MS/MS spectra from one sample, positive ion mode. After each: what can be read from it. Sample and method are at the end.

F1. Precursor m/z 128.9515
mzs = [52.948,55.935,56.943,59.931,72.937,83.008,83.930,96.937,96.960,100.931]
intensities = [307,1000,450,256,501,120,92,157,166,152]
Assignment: Reads as inorganic or metal-containing ion.

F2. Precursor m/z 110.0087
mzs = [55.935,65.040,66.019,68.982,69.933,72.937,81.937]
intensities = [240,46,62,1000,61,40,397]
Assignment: Reads as inorganic or metal-containing ion.

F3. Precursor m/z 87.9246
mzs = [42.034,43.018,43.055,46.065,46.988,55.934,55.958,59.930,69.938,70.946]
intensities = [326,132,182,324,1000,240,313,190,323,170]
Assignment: Mass differences fit CO to 59.930. No confident formula. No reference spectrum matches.

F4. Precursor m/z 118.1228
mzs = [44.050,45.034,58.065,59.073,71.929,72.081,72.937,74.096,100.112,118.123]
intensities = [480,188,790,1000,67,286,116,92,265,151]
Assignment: Likely N,N-Diethylethanolamine, CCN(CC)CCO (C6H15NO, [M+H]+). Class: Organonitrogen compounds.
Chance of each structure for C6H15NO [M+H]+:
N,N-Diethylethanolamine, CCN(CC)CCO (0.80)
not listed (0.20)
Annotated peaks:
44.050 C2H6N+ (loss of C4H10O)
45.034 C2H5O+ (loss of C4H11N)
58.065 C3H8N+ (loss of C3H8O)
72.081 C4H10N+ (loss of C2H6O)
74.096 C4H12N+ (loss of C2H4O)
100.112 C6H14N+ (loss of H2O)
118.123 C6H16NO+ precursor

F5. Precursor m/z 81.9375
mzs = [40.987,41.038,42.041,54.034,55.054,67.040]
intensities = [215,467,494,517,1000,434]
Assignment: No confident formula. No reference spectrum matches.

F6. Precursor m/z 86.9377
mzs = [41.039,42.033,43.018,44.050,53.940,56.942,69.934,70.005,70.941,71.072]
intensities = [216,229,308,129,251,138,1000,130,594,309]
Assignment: No confident formula. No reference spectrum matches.

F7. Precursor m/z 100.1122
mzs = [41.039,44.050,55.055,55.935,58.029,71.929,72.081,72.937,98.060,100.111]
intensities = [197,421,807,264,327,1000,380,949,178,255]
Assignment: Ion C6H14N+, likely [M+H]+ of C6H13N; structure open. Much of the strong signal is not assigned to this ion.

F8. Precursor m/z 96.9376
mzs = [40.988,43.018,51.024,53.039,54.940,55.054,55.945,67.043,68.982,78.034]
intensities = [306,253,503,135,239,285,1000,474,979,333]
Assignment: No confident formula. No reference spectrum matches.

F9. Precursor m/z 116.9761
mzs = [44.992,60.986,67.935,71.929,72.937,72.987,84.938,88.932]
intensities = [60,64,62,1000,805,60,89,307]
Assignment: Reads as inorganic or metal-containing ion.

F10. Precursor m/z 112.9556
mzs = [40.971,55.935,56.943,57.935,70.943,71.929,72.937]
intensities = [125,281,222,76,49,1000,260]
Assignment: Reads as inorganic or metal-containing ion.

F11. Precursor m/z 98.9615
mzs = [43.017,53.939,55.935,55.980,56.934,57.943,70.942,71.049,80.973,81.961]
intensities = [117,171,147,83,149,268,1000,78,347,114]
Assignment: Reads as inorganic or metal-containing ion.

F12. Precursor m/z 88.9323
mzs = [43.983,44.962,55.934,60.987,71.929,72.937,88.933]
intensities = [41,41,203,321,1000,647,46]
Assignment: Reads as inorganic or metal-containing ion.

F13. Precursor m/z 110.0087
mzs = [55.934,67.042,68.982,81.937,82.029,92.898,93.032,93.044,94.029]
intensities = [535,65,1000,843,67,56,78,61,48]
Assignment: Reads as inorganic or metal-containing ion.

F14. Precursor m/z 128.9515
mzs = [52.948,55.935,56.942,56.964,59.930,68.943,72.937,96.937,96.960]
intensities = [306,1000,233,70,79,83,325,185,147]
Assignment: Reads as inorganic or metal-containing ion.

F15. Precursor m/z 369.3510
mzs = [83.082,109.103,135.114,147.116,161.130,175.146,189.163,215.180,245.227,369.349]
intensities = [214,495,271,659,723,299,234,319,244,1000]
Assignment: The ion is C27H45+. Much of the strong signal is not assigned to this ion.

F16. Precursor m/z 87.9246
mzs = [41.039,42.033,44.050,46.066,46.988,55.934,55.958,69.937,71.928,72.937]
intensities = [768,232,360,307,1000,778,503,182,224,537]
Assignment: No confident formula. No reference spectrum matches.

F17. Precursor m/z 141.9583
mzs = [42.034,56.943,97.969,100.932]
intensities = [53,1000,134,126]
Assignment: Reads as inorganic or metal-containing ion.

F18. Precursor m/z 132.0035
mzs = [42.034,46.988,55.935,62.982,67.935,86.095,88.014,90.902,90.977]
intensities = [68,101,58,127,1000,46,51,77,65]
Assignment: Reads as inorganic or metal-containing ion.

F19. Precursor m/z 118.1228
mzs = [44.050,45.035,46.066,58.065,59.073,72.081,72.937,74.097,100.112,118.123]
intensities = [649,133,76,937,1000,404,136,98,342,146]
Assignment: Likely N,N-Diethylethanolamine, CCN(CC)CCO (C6H15NO, [M+H]+). Class: Organonitrogen compounds.
Chance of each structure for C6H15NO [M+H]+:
N,N-Diethylethanolamine, CCN(CC)CCO (0.80)
not listed (0.20)
Annotated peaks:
44.050 C2H6N+ (loss of C4H10O)
46.066 C2H8N+ (loss of C4H8O)
58.065 C3H8N+ (loss of C3H8O)
72.081 C4H10N+ (loss of C2H6O)
74.097 C4H12N+ (loss of C2H4O)
100.112 C6H14N+ (loss of H2O)
118.123 C6H16NO+ precursor

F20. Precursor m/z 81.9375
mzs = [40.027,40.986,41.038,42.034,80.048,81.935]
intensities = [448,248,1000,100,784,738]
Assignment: No confident formula. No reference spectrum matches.

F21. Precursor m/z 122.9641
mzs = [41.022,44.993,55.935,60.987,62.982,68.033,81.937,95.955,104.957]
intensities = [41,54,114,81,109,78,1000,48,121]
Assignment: Reads as inorganic or metal-containing ion.

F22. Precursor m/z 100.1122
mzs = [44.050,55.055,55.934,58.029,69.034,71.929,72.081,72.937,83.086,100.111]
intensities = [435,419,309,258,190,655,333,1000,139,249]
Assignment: Ion C6H14N+, likely [M+H]+ of C6H13N; structure open. Much of the strong signal is not assigned to this ion.

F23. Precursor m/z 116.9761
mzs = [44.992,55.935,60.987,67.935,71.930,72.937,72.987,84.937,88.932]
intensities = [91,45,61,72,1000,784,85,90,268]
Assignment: Reads as inorganic or metal-containing ion.

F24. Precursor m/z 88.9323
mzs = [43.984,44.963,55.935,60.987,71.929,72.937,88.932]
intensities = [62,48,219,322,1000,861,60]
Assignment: Reads as inorganic or metal-containing ion.

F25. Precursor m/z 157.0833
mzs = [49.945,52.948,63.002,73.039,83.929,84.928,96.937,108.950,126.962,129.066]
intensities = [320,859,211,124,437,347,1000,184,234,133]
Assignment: No confident formula. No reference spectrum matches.

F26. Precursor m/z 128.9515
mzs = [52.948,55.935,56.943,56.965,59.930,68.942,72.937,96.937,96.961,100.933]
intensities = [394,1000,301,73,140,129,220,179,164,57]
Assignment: Reads as inorganic or metal-containing ion.

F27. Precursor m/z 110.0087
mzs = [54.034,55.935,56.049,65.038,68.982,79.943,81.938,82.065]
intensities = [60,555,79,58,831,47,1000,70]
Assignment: Reads as inorganic or metal-containing ion.

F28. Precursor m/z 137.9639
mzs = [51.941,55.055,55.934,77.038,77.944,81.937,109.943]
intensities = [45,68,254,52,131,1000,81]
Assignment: Reads as inorganic or metal-containing ion.

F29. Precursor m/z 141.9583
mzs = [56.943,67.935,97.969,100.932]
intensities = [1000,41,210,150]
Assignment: Reads as inorganic or metal-containing ion.

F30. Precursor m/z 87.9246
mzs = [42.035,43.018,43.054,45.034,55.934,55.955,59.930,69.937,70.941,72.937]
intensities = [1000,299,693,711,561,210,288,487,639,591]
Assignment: Mass differences fit CO to 59.930. No confident formula. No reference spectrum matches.

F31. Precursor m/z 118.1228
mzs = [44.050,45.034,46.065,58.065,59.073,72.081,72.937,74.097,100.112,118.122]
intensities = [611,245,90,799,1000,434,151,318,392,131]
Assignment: Likely N,N-Diethylethanolamine, CCN(CC)CCO (C6H15NO, [M+H]+). Class: Organonitrogen compounds.
Chance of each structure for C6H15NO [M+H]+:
N,N-Diethylethanolamine, CCN(CC)CCO (0.80)
not listed (0.20)
Annotated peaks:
44.050 C2H6N+ (loss of C4H10O)
45.034 C2H5O+ (loss of C4H11N)
46.065 C2H8N+ (loss of C4H8O)
58.065 C3H8N+ (loss of C3H8O)
72.081 C4H10N+ (loss of C2H6O)
74.097 C4H12N+ (loss of C2H4O)
100.112 C6H14N+ (loss of H2O)
118.122 C6H16NO+ precursor

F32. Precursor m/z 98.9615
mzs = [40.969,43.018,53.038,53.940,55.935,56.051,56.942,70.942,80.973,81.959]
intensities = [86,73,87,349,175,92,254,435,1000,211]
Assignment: Reads as inorganic or metal-containing ion.

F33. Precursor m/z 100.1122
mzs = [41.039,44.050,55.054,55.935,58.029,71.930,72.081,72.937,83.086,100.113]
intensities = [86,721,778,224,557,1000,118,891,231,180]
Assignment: Ion C6H14N+, likely [M+H]+ of C6H13N; structure open. Much of the strong signal is not assigned to this ion.

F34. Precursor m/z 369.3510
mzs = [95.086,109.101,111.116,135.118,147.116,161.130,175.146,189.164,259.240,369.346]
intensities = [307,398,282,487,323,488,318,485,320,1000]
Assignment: Small ions: 147.116 C11H15+, 111.116 C8H15+, 109.101 C8H13+, 95.086 C7H11+. No confident formula. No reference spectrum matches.

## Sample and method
Organism or sample type: Homo sapiens
Mass spectrometer: 6545 Q-TOF LC/MS
Project: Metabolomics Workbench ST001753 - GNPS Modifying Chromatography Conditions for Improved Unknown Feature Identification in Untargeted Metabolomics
